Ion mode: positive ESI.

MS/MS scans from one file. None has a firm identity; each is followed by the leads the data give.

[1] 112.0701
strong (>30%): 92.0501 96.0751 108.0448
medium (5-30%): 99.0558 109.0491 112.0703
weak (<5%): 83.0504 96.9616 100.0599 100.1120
Unknown.

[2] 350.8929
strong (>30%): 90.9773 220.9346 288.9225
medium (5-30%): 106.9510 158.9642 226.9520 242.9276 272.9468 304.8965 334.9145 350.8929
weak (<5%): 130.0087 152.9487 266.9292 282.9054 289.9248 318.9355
Likely inorganic or metal-containing ion.

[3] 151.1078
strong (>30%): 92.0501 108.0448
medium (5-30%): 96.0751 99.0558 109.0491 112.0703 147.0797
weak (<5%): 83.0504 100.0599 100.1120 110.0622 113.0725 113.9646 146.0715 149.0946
Unassigned.
